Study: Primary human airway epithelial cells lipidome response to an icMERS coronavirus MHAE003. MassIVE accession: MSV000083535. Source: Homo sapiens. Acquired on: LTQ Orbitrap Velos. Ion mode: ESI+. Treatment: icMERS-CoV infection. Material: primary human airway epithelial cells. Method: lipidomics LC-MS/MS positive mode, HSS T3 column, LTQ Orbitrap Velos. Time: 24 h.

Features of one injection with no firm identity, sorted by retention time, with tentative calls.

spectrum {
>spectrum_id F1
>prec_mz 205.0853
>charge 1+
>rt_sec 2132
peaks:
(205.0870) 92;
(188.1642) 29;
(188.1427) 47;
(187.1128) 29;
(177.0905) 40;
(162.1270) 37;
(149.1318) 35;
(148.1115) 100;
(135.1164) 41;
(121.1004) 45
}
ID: Best ion formula, uncertain: C12H13O3+. This spectrum alone may not be enough to confirm it.

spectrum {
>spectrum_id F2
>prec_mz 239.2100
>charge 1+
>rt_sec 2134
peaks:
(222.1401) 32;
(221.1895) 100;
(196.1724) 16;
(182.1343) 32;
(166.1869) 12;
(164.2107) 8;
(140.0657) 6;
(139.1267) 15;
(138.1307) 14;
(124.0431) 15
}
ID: Composition C14H27N2O+; not identified further. This scan alone may not settle the call. Some main peaks are unassigned, so the spectrum may be mixed.

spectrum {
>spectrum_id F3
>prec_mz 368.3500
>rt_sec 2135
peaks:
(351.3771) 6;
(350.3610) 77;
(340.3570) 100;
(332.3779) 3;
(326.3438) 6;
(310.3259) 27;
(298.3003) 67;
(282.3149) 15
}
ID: Best ion formula, uncertain: C23H46NO2+.

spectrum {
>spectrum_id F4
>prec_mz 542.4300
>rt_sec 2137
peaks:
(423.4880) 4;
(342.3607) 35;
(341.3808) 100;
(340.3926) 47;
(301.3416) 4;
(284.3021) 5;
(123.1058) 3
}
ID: Best ion formula, uncertain: C31H58NO6+. The selected precursor is its M+2 isotope peak.

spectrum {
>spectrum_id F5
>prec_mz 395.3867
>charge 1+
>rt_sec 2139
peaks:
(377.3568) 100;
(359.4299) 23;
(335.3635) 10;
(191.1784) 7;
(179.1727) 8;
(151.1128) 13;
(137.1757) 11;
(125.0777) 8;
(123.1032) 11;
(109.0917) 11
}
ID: Composition C26H51O2+; not identified further. This scan alone may not settle the call. Some main peaks are unassigned, so the spectrum may be mixed.

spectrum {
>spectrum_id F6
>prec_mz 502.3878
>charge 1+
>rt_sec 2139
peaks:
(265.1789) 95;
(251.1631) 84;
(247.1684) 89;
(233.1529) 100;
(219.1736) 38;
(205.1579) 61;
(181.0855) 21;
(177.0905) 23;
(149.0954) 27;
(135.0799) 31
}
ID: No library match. Tentative formulas, best first: C31H52NO4+ (score 0.88, explains 100%); C28H56NO4S+ (score 0.12, explains 96%). Assuming C31H52NO4+: fragment formulas: 265.1789 C16H25O3+, 251.1631 C15H23O3+, 247.1684 C16H23O2+, 233.1529 C15H21O2+, 219.1736 C15H23O+, 205.1579 C14H21O+, 181.0855 C10H13O3+, 177.0905 C11H13O2+, 149.0954 C10H13O+, 135.0799 C9H11O+.

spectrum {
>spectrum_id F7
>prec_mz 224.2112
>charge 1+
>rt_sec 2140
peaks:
(207.1842) 27 "C13H23N2+ (loss of NH3)";
(206.1165) 23;
(182.1531) 40;
(181.1690) 29 "C11H21N2+ (loss of C2H5N)";
(167.1534) 100 "C10H19N2+ (loss of C3H7N)";
(165.0539) 48;
(164.1427) 57 "C11H18N+ (loss of C2H8N2)";
(164.1067) 31;
(125.1069) 54 "C7H13N2+ (loss of C6H13N)";
(100.1117) 21 "C6H14N+ (loss of C7H12N2)"
}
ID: Best ion formula, uncertain: C13H26N3+. This spectrum alone may not be enough to confirm it. Estimated probability 0.79.

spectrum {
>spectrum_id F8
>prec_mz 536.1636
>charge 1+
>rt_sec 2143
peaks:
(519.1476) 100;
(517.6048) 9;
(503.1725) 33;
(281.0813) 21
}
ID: Likely siloxane background ion. This scan alone may not settle the call. Estimated probability 0.93.

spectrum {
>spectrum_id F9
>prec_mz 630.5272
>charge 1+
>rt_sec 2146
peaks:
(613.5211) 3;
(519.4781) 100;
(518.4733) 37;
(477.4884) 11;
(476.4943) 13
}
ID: Likely inorganic or metal-containing ion. This scan alone may not settle the call. Estimated probability 0.78.

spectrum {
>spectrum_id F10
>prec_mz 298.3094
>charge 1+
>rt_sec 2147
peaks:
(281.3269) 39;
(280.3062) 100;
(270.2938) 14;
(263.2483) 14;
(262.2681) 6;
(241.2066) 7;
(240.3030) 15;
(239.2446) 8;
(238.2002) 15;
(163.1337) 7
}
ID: Best ion formula, uncertain: C19H40NO+.

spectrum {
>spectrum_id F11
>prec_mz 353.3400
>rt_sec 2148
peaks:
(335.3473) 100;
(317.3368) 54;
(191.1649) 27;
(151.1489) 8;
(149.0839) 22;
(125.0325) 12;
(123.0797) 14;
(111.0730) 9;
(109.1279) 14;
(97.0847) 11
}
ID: Composition C23H45O2+; not identified further. This scan alone may not settle the call. Some main peaks are unassigned, so the spectrum may be mixed.

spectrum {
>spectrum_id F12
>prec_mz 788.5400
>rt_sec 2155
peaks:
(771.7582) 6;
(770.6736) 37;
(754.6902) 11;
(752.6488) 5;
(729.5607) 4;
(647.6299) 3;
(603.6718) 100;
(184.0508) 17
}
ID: Best ion formula, uncertain: C42H79NO10P+. Some main peaks are unassigned, so the spectrum may be mixed.

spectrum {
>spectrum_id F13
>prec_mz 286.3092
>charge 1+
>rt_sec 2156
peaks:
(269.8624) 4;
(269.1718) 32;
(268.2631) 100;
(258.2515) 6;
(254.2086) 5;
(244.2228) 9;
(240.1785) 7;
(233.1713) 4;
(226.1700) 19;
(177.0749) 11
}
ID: Best ion formula, uncertain: C18H40NO+. Some main peaks are unassigned, so the spectrum may be mixed.

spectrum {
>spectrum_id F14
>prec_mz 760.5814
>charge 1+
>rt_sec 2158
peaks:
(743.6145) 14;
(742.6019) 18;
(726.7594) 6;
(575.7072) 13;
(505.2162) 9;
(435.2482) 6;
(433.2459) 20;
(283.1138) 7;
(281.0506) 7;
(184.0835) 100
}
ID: Best ion formula, uncertain: C42H83NO8P+. Some main peaks are unassigned, so the spectrum may be mixed.

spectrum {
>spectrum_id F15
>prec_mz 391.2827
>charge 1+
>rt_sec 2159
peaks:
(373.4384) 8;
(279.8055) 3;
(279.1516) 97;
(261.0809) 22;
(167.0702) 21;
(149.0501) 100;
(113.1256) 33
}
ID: Likely formula C24H38O4 ([M+H]+, ion C24H39O4+). Some main peaks are unassigned, so the spectrum may be mixed.

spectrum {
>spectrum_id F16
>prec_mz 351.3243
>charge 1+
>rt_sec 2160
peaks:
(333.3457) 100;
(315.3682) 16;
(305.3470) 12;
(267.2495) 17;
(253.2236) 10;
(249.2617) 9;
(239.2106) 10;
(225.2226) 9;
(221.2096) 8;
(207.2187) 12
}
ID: Composition C23H43O2+; not identified further. This scan alone may not settle the call. Some main peaks are unassigned, so the spectrum may be mixed.

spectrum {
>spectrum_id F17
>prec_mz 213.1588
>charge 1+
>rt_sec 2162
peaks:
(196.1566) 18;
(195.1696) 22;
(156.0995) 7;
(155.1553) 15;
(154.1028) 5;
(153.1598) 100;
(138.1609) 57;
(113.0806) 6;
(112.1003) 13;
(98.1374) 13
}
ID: Composition C11H21N2O2+; not identified further. This scan alone may not settle the call.

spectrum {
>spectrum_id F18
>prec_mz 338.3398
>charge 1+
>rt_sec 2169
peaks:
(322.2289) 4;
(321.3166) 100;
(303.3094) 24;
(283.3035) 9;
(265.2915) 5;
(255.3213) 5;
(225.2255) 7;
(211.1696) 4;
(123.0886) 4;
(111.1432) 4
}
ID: Composition C22H44NO+; not identified further. This scan alone may not settle the call.

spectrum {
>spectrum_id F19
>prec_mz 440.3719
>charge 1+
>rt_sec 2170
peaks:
(423.3792) 21;
(422.3965) 38;
(405.3703) 55;
(384.1440) 23;
(377.3747) 49;
(123.1163) 100 "C9H15+";
(111.1164) 18 "C8H15+";
(109.1008) 44 "C8H13+";
(97.1005) 21 "C7H13+";
(95.0853) 21 "C7H11+"
}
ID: Best ion formula, uncertain: C26H50NO4+. Estimated probability 0.77.

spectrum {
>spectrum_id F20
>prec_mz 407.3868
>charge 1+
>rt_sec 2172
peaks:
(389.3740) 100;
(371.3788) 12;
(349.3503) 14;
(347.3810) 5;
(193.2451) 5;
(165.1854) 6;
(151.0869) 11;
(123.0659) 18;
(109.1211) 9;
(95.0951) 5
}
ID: Best ion formula, uncertain: C27H51O2+.

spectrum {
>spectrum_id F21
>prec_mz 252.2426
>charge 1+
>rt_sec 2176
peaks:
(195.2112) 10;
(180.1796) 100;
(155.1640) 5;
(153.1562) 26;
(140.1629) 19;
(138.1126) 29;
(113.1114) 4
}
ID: Best ion formula, uncertain: C15H30N3+. This scan alone may not settle the call. Some main peaks are unassigned, so the spectrum may be mixed.

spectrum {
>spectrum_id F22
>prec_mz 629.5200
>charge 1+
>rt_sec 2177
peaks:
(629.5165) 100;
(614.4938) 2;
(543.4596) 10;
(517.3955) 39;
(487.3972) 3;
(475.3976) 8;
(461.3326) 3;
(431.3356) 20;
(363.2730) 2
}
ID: Likely inorganic or metal-containing ion. This scan alone may not settle the call. Estimated probability 0.74.

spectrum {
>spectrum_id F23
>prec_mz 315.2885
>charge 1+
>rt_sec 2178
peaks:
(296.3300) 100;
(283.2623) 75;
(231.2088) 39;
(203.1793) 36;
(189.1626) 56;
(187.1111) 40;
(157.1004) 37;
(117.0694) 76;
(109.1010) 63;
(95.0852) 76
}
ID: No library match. No confident formula. Mass differences fit CH4O to 283.2623. Low-mass fragments fit 109.1010 C8H13+, 95.0852 C7H11+.

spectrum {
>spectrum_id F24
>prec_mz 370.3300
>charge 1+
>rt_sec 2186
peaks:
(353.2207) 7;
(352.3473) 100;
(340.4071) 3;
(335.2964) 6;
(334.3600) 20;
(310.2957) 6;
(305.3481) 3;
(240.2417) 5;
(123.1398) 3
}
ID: Composition C22H44NO3+; not identified further. This scan alone may not settle the call. Some main peaks are unassigned, so the spectrum may be mixed.

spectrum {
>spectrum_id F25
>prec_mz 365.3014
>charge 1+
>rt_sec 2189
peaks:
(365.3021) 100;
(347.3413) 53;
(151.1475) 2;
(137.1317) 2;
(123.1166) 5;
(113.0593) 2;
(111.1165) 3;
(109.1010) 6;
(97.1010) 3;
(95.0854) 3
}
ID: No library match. No confident formula. Low-mass fragments fit 123.1166 C9H15+, 111.1165 C8H15+, 109.1010 C8H13+, 97.1010 C7H13+, 95.0854 C7H11+.

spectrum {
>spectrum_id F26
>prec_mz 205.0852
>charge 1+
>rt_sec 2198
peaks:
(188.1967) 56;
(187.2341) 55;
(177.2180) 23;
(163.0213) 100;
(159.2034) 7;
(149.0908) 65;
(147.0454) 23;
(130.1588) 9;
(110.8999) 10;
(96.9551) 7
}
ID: Best ion formula, uncertain: C12H13O3+. This scan alone may not settle the call. Some main peaks are unassigned, so the spectrum may be mixed.

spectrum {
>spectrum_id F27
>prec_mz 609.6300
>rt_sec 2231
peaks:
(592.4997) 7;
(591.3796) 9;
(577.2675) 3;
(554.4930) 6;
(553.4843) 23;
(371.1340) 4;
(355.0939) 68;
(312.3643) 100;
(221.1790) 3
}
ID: Likely siloxane background ion. This scan alone may not settle the call. Estimated probability 0.93.

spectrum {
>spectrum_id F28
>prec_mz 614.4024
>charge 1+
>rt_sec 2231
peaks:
(385.2928) 7 "C22H41O5+";
(239.2362) 5 "C16H31O+";
(129.0541) 22 "C6H9O3+";
(111.0437) 16 "C6H7O2+";
(105.0332) 14 "C7H5O+";
(91.0540) 100 "C7H7+"
}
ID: Likely formula C36H52O7 ([M+NH4]+, ion C36H56NO7+). Estimated probability 0.86.
Structure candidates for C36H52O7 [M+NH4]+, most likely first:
CCCCCCCCCCCCCCCC(=O)OCC(O)C1OC(c2ccccc2)OC2COC(c3ccccc3)OC21 (0.18)
CC(C)CCCCCCCCCCCCC(=O)OCC(O)C1OC(c2ccccc2)OC2COC(c3ccccc3)OC21 (0.10)
none of these (0.72)

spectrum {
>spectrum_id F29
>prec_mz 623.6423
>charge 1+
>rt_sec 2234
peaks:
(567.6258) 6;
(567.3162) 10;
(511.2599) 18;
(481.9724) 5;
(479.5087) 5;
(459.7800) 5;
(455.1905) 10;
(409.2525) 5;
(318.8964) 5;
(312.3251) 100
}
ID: The ion at 312.3251 would be the monomer if this is a proton-bound dimer. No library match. Tentative formulas, best first: C40H83N2O2+ (score 0.09, explains 28%).

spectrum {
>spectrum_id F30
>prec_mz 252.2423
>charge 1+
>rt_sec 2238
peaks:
(195.2109) 12 "C14H27+ (loss of CH3N3)";
(180.1739) 100 "C12H22N+ (loss of C3H8N2)";
(155.1357) 5;
(153.1237) 27;
(140.0720) 19;
(138.1061) 36;
(113.0700) 3
}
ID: Likely formula C15H29N3 ([M+H]+, ion C15H30N3+). This scan alone may not settle the call. Estimated probability 0.71.

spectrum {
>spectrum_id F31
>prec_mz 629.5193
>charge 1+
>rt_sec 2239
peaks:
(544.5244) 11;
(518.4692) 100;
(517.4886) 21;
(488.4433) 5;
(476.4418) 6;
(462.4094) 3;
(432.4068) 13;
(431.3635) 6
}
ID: Likely inorganic or metal-containing ion. This scan alone may not settle the call. Estimated probability 0.78.

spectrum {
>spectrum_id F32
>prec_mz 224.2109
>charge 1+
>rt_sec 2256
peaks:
(224.2134) 51 "precursor";
(207.1854) 28 "C13H23N2+ (loss of NH3)";
(182.1533) 41;
(181.1693) 29 "C11H21N2+ (loss of C2H5N)";
(167.1535) 100 "C10H19N2+ (loss of C3H7N)";
(165.0540) 59;
(164.1428) 58 "C11H18N+ (loss of C2H8N2)";
(164.1061) 23;
(125.1070) 53 "C7H13N2+ (loss of C6H13N)";
(100.1118) 22 "C6H14N+ (loss of C7H12N2)"
}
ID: Likely formula C13H25N3 ([M+H]+, ion C13H26N3+). This scan alone may not settle the call. Estimated probability 0.81.

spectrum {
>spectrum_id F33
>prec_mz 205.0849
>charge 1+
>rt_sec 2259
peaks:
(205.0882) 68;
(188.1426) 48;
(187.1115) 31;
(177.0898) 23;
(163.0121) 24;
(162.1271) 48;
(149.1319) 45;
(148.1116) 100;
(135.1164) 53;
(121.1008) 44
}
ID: Best ion formula, uncertain: C12H13O3+. This scan alone may not settle the call.

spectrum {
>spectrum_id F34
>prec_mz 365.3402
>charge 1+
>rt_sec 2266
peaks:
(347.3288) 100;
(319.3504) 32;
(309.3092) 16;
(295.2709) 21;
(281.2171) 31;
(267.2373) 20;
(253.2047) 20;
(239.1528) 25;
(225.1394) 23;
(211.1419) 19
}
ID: Best ion formula, uncertain: C24H45O2+. Some main peaks are unassigned, so the spectrum may be mixed.
